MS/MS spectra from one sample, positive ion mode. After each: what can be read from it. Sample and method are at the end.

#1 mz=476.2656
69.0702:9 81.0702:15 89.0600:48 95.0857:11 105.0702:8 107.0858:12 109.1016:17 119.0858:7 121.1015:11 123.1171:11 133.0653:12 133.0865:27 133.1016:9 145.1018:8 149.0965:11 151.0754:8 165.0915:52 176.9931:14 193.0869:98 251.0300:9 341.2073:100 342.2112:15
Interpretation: Likely formula C26H34O7 ([M+NH4]+, ion C26H38NO7+). Eluted at 317 s.
Assigned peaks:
69.0702: C5H9+
81.0702: C6H9+
95.0857: C7H11+
105.0702: C8H9+
107.0858: C8H11+
109.1016: C8H13+
119.0858: C9H11+
121.1015: C9H13+
123.1171: C9H15+
133.0653: C9H9O+
133.1016: C10H13+
145.1018: C11H13+
149.0965: C10H13O+
151.0754: C9H11O2+
165.0915: C10H13O2+
193.0869: C11H13O3+

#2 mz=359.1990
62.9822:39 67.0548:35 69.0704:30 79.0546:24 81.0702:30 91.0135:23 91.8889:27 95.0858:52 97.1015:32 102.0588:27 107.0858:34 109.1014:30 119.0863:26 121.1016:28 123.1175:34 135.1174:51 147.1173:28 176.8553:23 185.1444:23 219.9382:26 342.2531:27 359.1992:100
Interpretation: Ion formula probably C20H32KO3+. Another ion of the same compound would help confirm this. Eluted at 321 s.
Assigned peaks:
67.0548: C5H7+
69.0704: C5H9+
79.0546: C6H7+
81.0702: C6H9+
95.0858: C7H11+
97.1015: C7H13+
107.0858: C8H11+
109.1014: C8H13+
119.0863: C9H11+
121.1016: C9H13+
123.1175: C9H15+
135.1174: C10H15+
147.1173: C11H15+
359.1992: C20H32KO3+ (precursor)

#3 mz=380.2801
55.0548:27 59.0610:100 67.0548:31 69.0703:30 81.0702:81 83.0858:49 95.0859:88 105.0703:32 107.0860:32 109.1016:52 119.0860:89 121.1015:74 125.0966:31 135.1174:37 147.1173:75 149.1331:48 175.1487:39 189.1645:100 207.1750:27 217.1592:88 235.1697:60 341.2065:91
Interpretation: Likely formula C22H34O4 ([M+NH4]+, ion C22H38NO4+). Eluted at 324 s.
Assigned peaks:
55.0548: C4H7+
67.0548: C5H7+
69.0703: C5H9+
81.0702: C6H9+
83.0858: C6H11+
95.0859: C7H11+
105.0703: C8H9+
107.0860: C8H11+
109.1016: C8H13+
119.0860: C9H11+
121.1015: C9H13+
125.0966: C8H13O+
135.1174: C10H15+
147.1173: C11H15+
149.1331: C11H17+
175.1487: C13H19+
189.1645: C14H21+
207.1750: C14H23O+
217.1592: C15H21O+
235.1697: C15H23O2+

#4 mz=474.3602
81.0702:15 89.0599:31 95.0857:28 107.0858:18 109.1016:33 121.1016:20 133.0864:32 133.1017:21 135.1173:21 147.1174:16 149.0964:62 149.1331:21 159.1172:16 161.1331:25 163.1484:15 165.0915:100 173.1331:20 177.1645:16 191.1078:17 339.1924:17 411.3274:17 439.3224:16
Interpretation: Likely formula C29H44O4 ([M+NH4]+, ion C29H48NO4+). Eluted at 326 s.
Assigned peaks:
81.0702: C6H9+
95.0857: C7H11+
107.0858: C8H11+
109.1016: C8H13+
121.1016: C9H13+
133.1017: C10H13+
135.1173: C10H15+
147.1174: C11H15+
149.0964: C10H13O+
149.1331: C11H17+
159.1172: C12H15+
161.1331: C12H17+
163.1484: C12H19+
165.0915: C10H13O2+
173.1331: C13H17+
177.1645: C13H21+
191.1078: C12H15O2+
411.3274: C28H43O2+ (loss of CH5NO2)
439.3224: C29H43O3+ (loss of H2O + NH3)
Possible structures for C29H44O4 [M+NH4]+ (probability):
CC1C(O)CCC2(C)C1CCC1(C)C2C(=O)C=C2C3CC(C)(C(=O)O)CCC3(C)CCC21C, p=0.10
other, p=0.90

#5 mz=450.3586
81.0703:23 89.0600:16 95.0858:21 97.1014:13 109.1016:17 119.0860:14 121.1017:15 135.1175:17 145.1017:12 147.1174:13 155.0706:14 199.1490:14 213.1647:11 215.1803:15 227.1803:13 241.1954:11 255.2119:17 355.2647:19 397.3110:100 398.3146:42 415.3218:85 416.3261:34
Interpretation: Likely formula C27H44O4 ([M+NH4]+, ion C27H48NO4+). Eluted at 327 s.
Assigned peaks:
81.0703: C6H9+
95.0858: C7H11+
97.1014: C7H13+
109.1016: C8H13+
119.0860: C9H11+
121.1017: C9H13+
135.1175: C10H15+
145.1017: C11H13+
147.1174: C11H15+
155.0706: C8H11O3+
199.1490: C15H19+
213.1647: C16H21+
215.1803: C16H23+
227.1803: C17H23+
241.1954: C18H25+
355.2647: C24H35O2+ (loss of C3H13NO2)
397.3110: C27H41O2+ (loss of 2 H2O + NH3)
415.3218: C27H43O3+ (loss of H2O + NH3)
Possible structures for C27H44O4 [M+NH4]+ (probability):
3beta,7alpha-Dihydroxy-5-cholestenoate, CC(CCCC(C)C1CCC2C3C(O)C=C4CC(O)CCC4(C)C3CCC12C)C(=O)O, p=0.17
CC(CCCC(C)C1CCC2C3=CCC4CC(O)CCC4(C)C3CC(O)C21C)C(=O)O (in silico), p=0.03
other, p=0.80

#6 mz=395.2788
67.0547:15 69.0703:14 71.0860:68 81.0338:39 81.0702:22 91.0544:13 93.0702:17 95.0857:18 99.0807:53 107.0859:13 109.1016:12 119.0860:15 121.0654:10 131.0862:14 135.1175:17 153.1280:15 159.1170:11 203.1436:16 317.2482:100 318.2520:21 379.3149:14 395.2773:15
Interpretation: Ion formula probably C23H39O5+. Another ion of the same compound would help confirm this. Eluted at 338 s.
Assigned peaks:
67.0547: C5H7+
69.0703: C5H9+
71.0860: C5H11+
81.0338: C5H5O+
81.0702: C6H9+
91.0544: C7H7+
93.0702: C7H9+
95.0857: C7H11+
99.0807: C6H11O+
107.0859: C8H11+
109.1016: C8H13+
119.0860: C9H11+
121.0654: C8H9O+
131.0862: C10H11+
135.1175: C10H15+
153.1280: C10H17O+
159.1170: C12H15+
203.1436: C14H19O+
317.2482: C21H33O2+ (loss of C2H6O3)
395.2773: C23H39O5+ (precursor)

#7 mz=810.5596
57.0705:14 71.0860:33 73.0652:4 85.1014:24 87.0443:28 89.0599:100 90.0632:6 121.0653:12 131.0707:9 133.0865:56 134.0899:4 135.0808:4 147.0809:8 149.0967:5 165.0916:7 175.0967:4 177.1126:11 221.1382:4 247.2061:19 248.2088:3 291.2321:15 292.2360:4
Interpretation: Tentatively CCCCCCCCCc1ccc(OCCOCCOCCOCCOCCOCCOCCOCCOCCOCCOCCOCCOCCO)cc1 or a related isomer (C41H76O14, [M+NH4]+). Eluted at 340 s.
Assigned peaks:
57.0705: C4H9+
71.0860: C5H11+
73.0652: C4H9O+
85.1014: C6H13+
87.0443: C4H7O2+
89.0599: C4H9O2+
121.0653: C8H9O+
131.0707: C6H11O3+
133.0865: C6H13O3+
147.0809: C10H11O+
149.0967: C10H13O+
165.0916: C10H13O2+
175.0967: C8H15O4+
177.1126: C8H17O4+
247.2061: C17H27O+
291.2321: C19H31O2+
Possible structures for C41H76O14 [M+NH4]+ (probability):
CCCCCCCCCc1ccc(OCCOCCOCCOCCOCCOCCOCCOCCOCCOCCOCCOCCOCCO)cc1, p=0.23
CCCCCCC(C)(C)c1ccc(OCCOCCOCCOCCOCCOCCOCCOCCOCCOCCOCCOCCOCCO)cc1, p=0.05
CCC(C)CCC(CC)c1ccc(OCCOCCOCCOCCOCCOCCOCCOCCOCCOCCOCCOCCOCCO)cc1, p=0.05
CCCCCC(C)(CC)c1ccc(OCCOCCOCCOCCOCCOCCOCCOCCOCCOCCOCCOCCOCCO)cc1, p=0.03
other, p=0.64

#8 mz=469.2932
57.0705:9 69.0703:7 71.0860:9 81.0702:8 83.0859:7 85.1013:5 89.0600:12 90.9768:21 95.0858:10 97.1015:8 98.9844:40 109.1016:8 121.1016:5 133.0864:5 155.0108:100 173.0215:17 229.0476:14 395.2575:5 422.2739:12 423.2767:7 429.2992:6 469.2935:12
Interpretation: Probably LPG O-16:1, C22H45O8P, as [M+H]+. Eluted at 342 s.
Assigned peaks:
57.0705: C4H9+
69.0703: C5H9+
71.0860: C5H11+
81.0702: C6H9+
83.0859: C6H11+
85.1013: C6H13+
89.0600: C4H9O2+
95.0858: C7H11+
97.1015: C7H13+
98.9844: H4O4P+
109.1016: C8H13+
121.1016: C9H13+
133.0864: C6H13O3+
155.0108: C3H8O5P+
173.0215: C3H10O6P+
229.0476: C6H14O7P+
395.2575: C19H40O6P+ (loss of C3H6O2)
469.2935: C22H46O8P+ (precursor)

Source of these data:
Source: Homo sapiens
Instrument: Q Exactive
This injection: material: feces; method: Q Exactive, C18 reverse phase, positive mode; material form: lyophilized; treatment: vegan diet; extract: methanol-water (1:1)
Dataset: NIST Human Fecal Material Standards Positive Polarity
